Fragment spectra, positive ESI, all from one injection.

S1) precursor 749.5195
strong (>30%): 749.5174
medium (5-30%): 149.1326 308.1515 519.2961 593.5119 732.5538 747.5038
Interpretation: Ion formula probably C43H73O10+. Observed at 658 s.

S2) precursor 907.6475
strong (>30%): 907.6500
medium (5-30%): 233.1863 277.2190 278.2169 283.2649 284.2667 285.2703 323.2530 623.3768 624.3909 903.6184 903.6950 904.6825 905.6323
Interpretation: Composition C50H92NaO12+; not identified further. This ion alone may not settle the call. Observed at 719 s.

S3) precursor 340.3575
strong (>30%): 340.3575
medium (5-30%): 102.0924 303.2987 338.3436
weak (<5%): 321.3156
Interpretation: Composition C22H46NO+; not identified further. Observed at 659 s.

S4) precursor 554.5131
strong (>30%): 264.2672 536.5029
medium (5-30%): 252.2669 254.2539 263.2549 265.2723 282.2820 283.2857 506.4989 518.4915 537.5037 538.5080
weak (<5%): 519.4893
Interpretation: A weak lead: Cer 34:1;O3, C34H67NO4, [M+H]+. (p = 0.51). Observed at 691 s.
Annotated peaks: 252.2669 = C17H34N+ | 264.2672 = C18H34N+ | 518.4915 = C34H64NO2+ loss of 2 H2O | 536.5029 = C34H66NO3+ loss of H2O

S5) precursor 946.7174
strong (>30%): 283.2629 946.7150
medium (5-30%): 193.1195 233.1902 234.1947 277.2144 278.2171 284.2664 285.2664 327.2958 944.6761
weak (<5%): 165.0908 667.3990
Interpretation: Tentatively CCCCCCCCCCCCCCCC(=O)OCCOCCOCCOCCOCCOCCOCCOCCOCCOCCOCCOc1ccc(CCCCCCCC)cc1 or a related isomer (C52H96O13, [M+NH4]+). (p = 0.55). Observed at 717 s.
Chance of each structure for C52H96O13 [M+NH4]+: CCCCCCCCCCCCCCCC(=O)OCCOCCOCCOCCOCCOCCOCCOCCOCCOCCOCCOc1ccc(CCCCCCCC)cc1 (0.55) | something else (0.45)
Annotated peaks: 233.1902 = C16H25O+ | 277.2144 = C18H29O2+ | 283.2629 = C18H35O2+ | 946.7150 = C52H100NO13+ (precursor)

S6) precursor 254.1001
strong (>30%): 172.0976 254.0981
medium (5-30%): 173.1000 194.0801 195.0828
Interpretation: Ion C10H17NNaO5+, likely [M+Na]+ of C10H17NO5; structure open. (p = 0.78). Observed at 722 s.
Chance of each structure for C10H17NO5 [M+Na]+: 2-[acetyl(2-acetyloxyethyl)amino]ethyl acetate, CC(=O)OCCN(CCOC(C)=O)C(C)=O (0.23) | CC(=O)OC1CN2CCC(O)C2C(O)C1O (0.07) | (2-acetamido-3-acetyloxy-2-methylpropyl) acetate, CC(=O)NC(C)(COC(C)=O)COC(C)=O (0.05) | CC(=O)OC1CCN2CC(O)C(O)C(O)C12 (0.04) | something else (0.61)
Annotated peaks: 172.0976 = C8H14NO3+ loss of C2H3NaO2 | 194.0801 = C10H12NO3+ loss of H5NaO2 | 254.0981 = C10H17NNaO5+ (precursor)

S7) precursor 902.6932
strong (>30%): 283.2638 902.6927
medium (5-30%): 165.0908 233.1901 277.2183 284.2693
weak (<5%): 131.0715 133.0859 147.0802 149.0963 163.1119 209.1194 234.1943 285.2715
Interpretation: Tentatively CCCCCCCCCCCCCCCC(=O)OCCOCCOCCOCCOCCOCCOCCOCCOCCOCCOc1ccc(CCCCCCCC)cc1 or a related isomer (C50H92O12, [M+NH4]+). (p = 0.67). Observed at 721 s.
Chance of each structure for C50H92O12 [M+NH4]+: CCCCCCCCCCCCCCCC(=O)OCCOCCOCCOCCOCCOCCOCCOCCOCCOCCOc1ccc(CCCCCCCC)cc1 (0.67) | something else (0.33)
Annotated peaks: 165.0908 = C10H13O2+ | 233.1901 = C16H25O+ | 283.2638 = C18H35O2+ | 902.6927 = C50H96NO12+ (precursor)

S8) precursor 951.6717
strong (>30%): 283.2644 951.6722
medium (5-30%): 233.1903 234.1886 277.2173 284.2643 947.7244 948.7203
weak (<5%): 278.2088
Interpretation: Tentatively CCCCCCCCCCCCCCCC(=O)OCCOCCOCCOCCOCCOCCOCCOCCOCCOCCOCCOc1ccc(CCCCCCCC)cc1 or a related isomer (C52H96O13, [M+Na]+). This ion alone may not settle the call. (p = 0.51). Observed at 717 s.
Annotated peaks: 233.1903 = C16H25O+ | 277.2173 = C18H29O2+ | 283.2644 = C18H35O2+ | 951.6722 = C52H96NaO13+ (precursor)

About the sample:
Species: Cyanobacteria
Instrument: maXis
Study: Cyanobacteria Plate 32 33 34
